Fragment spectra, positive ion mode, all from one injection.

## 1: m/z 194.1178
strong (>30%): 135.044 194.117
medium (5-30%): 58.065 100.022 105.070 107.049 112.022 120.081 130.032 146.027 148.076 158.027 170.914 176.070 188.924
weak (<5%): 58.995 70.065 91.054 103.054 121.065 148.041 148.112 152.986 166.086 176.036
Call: C11H16NO2+; most likely C11H15NO2 as [M+H]+. No structure assigned. Retention 0.6 min.

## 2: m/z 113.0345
strong (>30%): 70.029 [C3H4NO+ (HNCO lost)] 113.035 [C4H5N2O2+ (precursor)]
medium (5-30%): 69.034 96.008 [C4H2NO2+ (NH3 lost)]
weak (<5%): 95.024 [C4H3N2O+ (H2O lost)]
Call: Tentatively Uracil, O=c1cc[nH]c(=O)[nH]1 or a related isomer (C4H4N2O2, [M+H]+). Likely class: Diazines. Retention 0.6 min.
Possible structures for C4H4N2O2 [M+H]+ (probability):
  Uracil, O=c1cc[nH]c(=O)[nH]1: 44%
  other: 56%

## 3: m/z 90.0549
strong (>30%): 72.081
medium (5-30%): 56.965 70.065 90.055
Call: Ion formula C3H8NO2+; adduct and structure open. May be an in-source fragment. Some main peaks are unassigned, so the spectrum may be mixed. Retention 0.6 min.

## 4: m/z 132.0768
strong (>30%): 86.096 90.055 [C3H8NO2+ (CH2N2 lost)] 132.077 [C4H10N3O2+ (precursor)]
weak (<5%): 87.055 [C3H7N2O+ (CH3NO lost)]
Call: [M+H]+ of C4H9N3O2, probably Creatine, CN(CC(=O)O)C(=N)N. Likely class: Carboxylic acids and derivatives. Retention 0.6 min.
Possible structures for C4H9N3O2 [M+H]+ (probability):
  Creatine, CN(CC(=O)O)C(=N)N: 89%
  other: 11%

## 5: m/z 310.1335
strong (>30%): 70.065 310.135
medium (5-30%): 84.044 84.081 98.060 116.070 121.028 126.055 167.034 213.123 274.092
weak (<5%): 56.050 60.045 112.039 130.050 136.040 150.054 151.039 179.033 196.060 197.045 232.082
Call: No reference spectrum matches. No formula scored well. Fragments with one fitting formula: 130.050 C5H8NO3+, 126.055 C6H8NO2+, 116.070 C5H10NO2+, 98.060 C5H8NO+, 84.081 C5H10N+, 84.044 C4H6NO+, 70.065 C4H8N+, 60.045 C2H6NO+. Retention 0.6 min.

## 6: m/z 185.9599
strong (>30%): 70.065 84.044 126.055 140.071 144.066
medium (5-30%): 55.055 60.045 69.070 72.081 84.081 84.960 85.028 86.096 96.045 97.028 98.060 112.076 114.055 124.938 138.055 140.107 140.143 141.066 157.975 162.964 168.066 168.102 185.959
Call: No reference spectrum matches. No formula scored well. Retention 0.6 min.

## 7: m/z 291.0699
strong (>30%): 159.028 [C5H4N4NaO+]
medium (5-30%): 120.081 [C8H10N+] 166.086 [C9H12NO2+] 291.071 [C10H12N4NaO5+ (precursor)]
Call: [M+Na]+ of C10H12N4O5, probably Inosine, O=c1nc[nH]c2c1ncn2C1OC(CO)C(O)C1O. Likely class: Purine nucleosides. Retention 0.6 min.
Possible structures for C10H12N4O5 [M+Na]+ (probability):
  Inosine, O=c1nc[nH]c2c1ncn2C1OC(CO)C(O)C1O: 84%
  other: 16%

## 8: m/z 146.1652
strong (>30%): 72.081 [C4H10N+ (*CCCCN)]
medium (5-30%): 58.065 [C3H8N+ (C4H12N2 lost)] 60.081 [C3H10N+ (C4H10N2 lost)] 84.081 87.044 112.112 118.065 129.139 [C7H17N2+ (NH3 lost)] 146.165 [C7H20N3+ (precursor)]
Call: [M+H]+ of C7H19N3, probably spermidine, NCCCCNCCCN. Likely class: Organonitrogen compounds. Retention 0.6 min.
Possible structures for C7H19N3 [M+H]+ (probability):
  spermidine, NCCCCNCCCN: 89%
  other: 11%

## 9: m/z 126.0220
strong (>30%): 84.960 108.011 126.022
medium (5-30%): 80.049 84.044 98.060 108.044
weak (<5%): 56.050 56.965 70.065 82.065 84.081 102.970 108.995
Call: Taurine, NCCS(=O)(=O)O; C2H7NO3S, [M+H]+. No standard was run. Retention 0.6 min.

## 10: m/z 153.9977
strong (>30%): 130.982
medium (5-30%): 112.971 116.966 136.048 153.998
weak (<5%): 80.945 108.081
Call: Reads as inorganic or metal-containing ion. Retention 0.6 min.

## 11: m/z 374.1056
strong (>30%): 356.095 [C13H19NNaO9+ (H2O lost)] 374.106 [C13H21NNaO10+ (precursor)]
medium (5-30%): 70.065 [C4H8N+] 84.081 [C5H10N+] 296.074 [C11H15NNaO7+ (C2H6O3 lost)] 314.085 [C11H17NNaO8+ (C2H4O2 lost)]
weak (<5%): 86.096 [C5H12N+] 129.102 253.068 [C10H14NaO6+] 356.266
Call: C13H21NNaO10+; most likely C13H21NO10 as [M+Na]+. No structure assigned. Likely class: Organooxygen compounds. Retention 0.7 min.
Possible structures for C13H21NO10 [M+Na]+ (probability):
  N-Acetyl-9-O-acetylneuraminic acid, CC(=O)NC1C(O)CC(O)(C(=O)O)OC1C(O)C(O)COC(C)=O: 21%
  CC(=O)NC1C(OC(C)=O)CC(O)(C(=O)O)OC1C(O)C(O)CO: 18%
  7-O-Acetyl-N-acetylneuraminic acid, CC(=O)NC1C(O)CC(O)(C(=O)O)OC1C(OC(C)=O)C(O)CO: 11%
  CC(=O)N(C(C)=O)C1C(O)CC(O)(C(=O)O)OC1C(O)C(O)CO: 4%
  other: 46%

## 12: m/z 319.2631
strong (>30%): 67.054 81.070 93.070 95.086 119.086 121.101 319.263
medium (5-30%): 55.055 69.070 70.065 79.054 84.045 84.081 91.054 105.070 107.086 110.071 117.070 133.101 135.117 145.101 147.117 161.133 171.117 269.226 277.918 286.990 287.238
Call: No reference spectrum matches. No formula scored well. Mass differences fit CH4O to 287.238. Fragments with one fitting formula: 161.133 C12H17+, 147.117 C11H15+, 145.101 C11H13+, 135.117 C10H15+, 133.101 C10H13+, 121.101 C9H13+, 119.086 C9H11+, 117.070 C9H9+, 110.071 C5H8N3+, 107.086 C8H11+, 105.070 C8H9+, 95.086 C7H11+, 93.070 C7H9+, 91.054 C7H7+, 84.081 C5H10N+, 84.045 C4H6NO+, 81.070 C6H9+, 79.054 C6H7+, 70.065 C4H8N+, 69.070 C5H9+, 67.054 C5H7+, 55.055 C4H7+. Retention 0.7 min.

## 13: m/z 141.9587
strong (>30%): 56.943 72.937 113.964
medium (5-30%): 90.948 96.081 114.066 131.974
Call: Reads as inorganic or metal-containing ion. Retention 0.7 min.

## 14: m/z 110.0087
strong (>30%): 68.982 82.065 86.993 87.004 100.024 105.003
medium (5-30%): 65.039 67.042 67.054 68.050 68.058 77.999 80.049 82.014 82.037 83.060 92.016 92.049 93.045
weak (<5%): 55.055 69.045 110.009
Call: Probably not a sample metabolite as such: magnesium adduct ion, MgC3H4NO2+. Retention 0.7 min.

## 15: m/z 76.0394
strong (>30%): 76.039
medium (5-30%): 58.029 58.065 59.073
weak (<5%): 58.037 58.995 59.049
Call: C2H6NO2+; most likely C2H5NO2 as [M+H]+. No structure assigned. Retention 0.7 min.

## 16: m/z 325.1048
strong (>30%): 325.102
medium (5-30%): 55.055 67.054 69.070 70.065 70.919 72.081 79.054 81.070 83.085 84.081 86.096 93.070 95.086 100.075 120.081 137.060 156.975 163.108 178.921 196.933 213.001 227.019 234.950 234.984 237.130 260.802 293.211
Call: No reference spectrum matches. No formula scored well. Fragments with one fitting formula: 163.108 C6H15N2O3+, 137.060 C8H9O2+, 120.081 C8H10N+, 100.075 C5H10NO+, 95.086 C7H11+, 93.070 C7H9+, 86.096 C5H12N+, 84.081 C5H10N+, 83.085 C6H11+, 81.070 C6H9+, 79.054 C6H7+, 72.081 C4H10N+, 70.065 C4H8N+, 69.070 C5H9+, 67.054 C5H7+, 55.055 C4H7+. Retention 0.7 min.

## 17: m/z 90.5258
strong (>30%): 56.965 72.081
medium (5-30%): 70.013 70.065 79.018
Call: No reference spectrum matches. No formula scored well. Retention 0.7 min.

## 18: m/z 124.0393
strong (>30%): 124.039 [C6H6NO2+ (precursor)]
medium (5-30%): 80.049 [C5H6N+ (CO2 lost)] 81.053 96.044 [C5H6NO+ (CO lost)]
weak (<5%): 68.050 [C4H6N+ (C2O2 lost)] 78.034 [C5H4N+ (CH2O2 lost)] 97.048 112.039
Call: Tentatively nicotinic acid, O=C(O)c1cccnc1 or a related isomer (C6H5NO2, [M+H]+). Likely class: Pyridines and derivatives. Retention 0.7 min.
Possible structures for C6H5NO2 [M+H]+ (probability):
  nicotinic acid, O=C(O)c1cccnc1: 44%
  other: 56%

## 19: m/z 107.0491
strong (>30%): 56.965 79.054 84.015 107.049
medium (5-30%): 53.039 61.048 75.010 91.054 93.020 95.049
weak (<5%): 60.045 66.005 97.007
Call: Ion formula C7H7O+; adduct and structure open. Retention 0.7 min.

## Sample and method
Source: Mus musculus
Acquired on: Q Exactive
Preparation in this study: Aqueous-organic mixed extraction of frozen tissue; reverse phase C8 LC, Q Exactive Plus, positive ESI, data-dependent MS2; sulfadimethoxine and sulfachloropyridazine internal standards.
Sample: health: Chagas disease; treatment: Trypanosoma cruzi infection; method: reverse phase C8, positive ESI, Q Exactive Plus, ddMS2; time: 12 days post infection; material: large intestine tissue; setting: 2.5 cm from anus
Project: Mice GIMap Large-Intestine Positive
